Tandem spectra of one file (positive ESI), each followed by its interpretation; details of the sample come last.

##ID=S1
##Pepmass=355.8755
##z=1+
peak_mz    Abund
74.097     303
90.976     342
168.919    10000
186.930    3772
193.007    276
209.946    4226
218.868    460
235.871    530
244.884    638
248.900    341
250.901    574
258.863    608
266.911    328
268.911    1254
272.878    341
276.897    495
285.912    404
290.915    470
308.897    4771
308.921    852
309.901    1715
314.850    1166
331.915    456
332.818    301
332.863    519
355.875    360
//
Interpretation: Likely inorganic or metal-containing ion. RT = 12.5 min

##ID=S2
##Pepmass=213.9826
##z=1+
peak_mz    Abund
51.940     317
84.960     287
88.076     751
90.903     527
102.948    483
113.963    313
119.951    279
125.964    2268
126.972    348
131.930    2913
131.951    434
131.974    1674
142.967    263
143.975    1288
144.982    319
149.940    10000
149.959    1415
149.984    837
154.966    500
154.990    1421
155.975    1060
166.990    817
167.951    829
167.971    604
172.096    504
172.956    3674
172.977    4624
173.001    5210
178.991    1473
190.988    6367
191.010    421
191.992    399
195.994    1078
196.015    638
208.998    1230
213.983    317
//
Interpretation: Likely inorganic or metal-containing ion. RT = 12.5 min

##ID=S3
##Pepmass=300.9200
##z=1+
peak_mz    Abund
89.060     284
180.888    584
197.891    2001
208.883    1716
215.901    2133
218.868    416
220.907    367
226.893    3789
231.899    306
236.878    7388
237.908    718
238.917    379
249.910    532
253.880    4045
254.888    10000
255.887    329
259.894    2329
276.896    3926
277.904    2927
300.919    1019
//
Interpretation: Likely inorganic or metal-containing ion. RT = 12.5 min

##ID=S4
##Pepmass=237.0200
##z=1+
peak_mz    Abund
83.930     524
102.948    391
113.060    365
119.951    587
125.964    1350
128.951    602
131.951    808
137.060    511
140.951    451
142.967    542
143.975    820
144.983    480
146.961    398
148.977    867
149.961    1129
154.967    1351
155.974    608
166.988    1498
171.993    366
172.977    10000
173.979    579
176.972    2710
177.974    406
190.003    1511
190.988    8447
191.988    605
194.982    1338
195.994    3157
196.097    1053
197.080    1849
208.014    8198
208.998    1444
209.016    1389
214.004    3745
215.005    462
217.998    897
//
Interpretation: Reads as iron adduct ion (FeC8H11N3O2+). A better scan would help confirm this. RT = 12.5 min

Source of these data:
Instrument: Q Exactive
Run type: blank
Method: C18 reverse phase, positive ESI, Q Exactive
Dataset: Chemical and Genetic Fungal Diversity
